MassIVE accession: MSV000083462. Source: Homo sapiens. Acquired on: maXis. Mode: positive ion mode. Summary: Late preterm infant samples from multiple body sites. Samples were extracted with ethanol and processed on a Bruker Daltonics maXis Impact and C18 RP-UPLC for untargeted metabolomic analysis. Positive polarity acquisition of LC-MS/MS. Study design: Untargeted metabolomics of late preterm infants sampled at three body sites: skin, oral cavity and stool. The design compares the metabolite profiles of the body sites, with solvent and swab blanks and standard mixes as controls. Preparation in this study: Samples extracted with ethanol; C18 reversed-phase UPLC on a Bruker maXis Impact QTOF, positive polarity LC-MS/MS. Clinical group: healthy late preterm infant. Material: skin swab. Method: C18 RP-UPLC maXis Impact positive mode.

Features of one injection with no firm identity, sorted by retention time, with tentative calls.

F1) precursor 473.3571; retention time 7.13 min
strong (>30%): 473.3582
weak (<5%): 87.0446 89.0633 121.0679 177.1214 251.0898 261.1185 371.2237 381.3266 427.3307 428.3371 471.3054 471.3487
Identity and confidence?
Ion formula probably C30H49O4+. A better scan would help confirm this.

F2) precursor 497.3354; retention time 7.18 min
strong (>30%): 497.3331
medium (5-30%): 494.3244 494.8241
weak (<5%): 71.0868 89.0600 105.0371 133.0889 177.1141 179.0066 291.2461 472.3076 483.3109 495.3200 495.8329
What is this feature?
Fragments with one fitting formula: 89.0600 C4H9O2+, 71.0868 C5H11+.

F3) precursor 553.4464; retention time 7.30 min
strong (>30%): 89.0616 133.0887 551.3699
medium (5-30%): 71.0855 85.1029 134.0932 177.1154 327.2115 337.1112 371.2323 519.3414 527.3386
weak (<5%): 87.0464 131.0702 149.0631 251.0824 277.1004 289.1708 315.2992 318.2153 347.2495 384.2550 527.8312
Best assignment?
Ion formula probably C28H61N2O8+. Another ion of the same compound would help confirm this.

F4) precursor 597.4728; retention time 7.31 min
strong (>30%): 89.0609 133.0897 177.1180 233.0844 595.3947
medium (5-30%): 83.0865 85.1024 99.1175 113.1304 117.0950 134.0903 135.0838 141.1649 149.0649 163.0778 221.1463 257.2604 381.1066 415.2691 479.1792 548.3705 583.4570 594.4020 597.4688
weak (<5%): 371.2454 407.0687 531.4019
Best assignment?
Fragments with one fitting formula: 99.1175 C7H15+, 89.0609 C4H9O2+, 85.1024 C6H13+.

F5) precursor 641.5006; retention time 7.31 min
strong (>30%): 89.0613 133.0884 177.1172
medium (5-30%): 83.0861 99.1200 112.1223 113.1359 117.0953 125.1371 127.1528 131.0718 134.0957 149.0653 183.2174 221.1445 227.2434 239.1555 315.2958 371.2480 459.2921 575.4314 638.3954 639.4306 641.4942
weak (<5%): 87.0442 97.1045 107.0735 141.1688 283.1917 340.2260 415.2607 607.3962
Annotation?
Fragments with one fitting formula: 89.0613 C4H9O2+, 83.0861 C6H11+.

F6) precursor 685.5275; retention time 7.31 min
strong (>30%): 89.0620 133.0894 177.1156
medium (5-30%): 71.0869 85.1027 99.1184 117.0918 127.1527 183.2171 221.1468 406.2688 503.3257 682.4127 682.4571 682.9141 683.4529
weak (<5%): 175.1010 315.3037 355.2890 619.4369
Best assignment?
Fragments with one fitting formula: 99.1184 C7H15+, 85.1027 C6H13+, 71.0869 C5H11+.

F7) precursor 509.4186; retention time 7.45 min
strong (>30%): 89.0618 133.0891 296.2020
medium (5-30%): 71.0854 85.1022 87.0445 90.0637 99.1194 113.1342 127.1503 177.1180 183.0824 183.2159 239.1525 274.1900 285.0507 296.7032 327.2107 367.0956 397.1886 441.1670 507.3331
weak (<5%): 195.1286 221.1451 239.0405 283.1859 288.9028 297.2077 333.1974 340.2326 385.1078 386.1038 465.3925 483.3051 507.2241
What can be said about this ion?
Fragments with one fitting formula: 89.0618 C4H9O2+, 85.1022 C6H13+, 71.0854 C5H11+.

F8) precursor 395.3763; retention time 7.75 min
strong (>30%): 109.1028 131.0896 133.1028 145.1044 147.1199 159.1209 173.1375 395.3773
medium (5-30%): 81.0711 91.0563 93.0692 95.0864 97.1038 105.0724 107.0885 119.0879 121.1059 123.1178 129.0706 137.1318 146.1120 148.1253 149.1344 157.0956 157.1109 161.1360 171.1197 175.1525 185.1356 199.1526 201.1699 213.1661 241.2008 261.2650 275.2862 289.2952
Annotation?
Fragments with one fitting formula: 123.1178 C9H15+, 109.1028 C8H13+, 95.0864 C7H11+.

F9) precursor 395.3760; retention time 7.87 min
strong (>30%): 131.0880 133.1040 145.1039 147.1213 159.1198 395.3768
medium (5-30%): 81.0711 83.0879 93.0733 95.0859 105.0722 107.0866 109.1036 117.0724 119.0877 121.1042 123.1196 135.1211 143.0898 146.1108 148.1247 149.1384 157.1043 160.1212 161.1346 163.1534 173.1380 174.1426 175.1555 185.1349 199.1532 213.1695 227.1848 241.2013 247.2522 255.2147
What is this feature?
Fragments with one fitting formula: 149.1384 C5H17N4O+, 107.0866 C8H11+, 81.0711 C6H9+.

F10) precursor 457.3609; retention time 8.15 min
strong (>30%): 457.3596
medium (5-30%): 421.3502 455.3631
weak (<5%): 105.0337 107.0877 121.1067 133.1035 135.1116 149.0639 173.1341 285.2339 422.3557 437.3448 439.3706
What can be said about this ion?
Ion formula probably C30H47O3+. The selected precursor is its M+2 isotope peak.

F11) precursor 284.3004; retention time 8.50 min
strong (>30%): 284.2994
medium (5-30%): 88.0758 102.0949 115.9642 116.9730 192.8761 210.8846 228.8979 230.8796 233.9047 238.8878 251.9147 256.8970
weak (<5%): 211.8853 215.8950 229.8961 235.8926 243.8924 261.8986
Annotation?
Likely inorganic or metal-containing ion. A better scan would help confirm this.

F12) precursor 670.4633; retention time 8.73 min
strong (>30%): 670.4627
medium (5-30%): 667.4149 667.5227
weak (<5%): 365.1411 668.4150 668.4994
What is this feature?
Ion formula probably C38H65NNaO7+. Another ion of the same compound would help confirm this.

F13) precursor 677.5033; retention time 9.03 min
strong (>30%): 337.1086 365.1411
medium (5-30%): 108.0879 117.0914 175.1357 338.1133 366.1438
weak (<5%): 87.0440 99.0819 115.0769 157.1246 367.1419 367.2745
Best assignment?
Ion formula probably C37H70N2NaO7+. A better scan would help confirm this.

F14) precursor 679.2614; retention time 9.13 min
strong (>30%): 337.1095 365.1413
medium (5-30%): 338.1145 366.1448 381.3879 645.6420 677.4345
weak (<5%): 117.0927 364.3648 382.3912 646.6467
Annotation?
Tentative formulas, best first: C33H43O15+ (64% of fragment height).

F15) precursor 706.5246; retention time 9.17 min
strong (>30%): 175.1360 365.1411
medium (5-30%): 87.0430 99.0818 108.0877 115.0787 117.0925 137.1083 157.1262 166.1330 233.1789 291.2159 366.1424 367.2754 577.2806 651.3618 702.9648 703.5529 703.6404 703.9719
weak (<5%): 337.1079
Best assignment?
Ion formula probably C41H73NO6P+. Another ion of the same compound would help confirm this.

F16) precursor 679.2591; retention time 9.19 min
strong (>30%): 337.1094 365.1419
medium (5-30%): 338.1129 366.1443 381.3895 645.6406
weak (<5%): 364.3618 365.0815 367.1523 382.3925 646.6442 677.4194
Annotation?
Tentative formulas, best first: C33H43O15+ (68% of fragment height). The first would be C33H42O15 as [M+H]+.
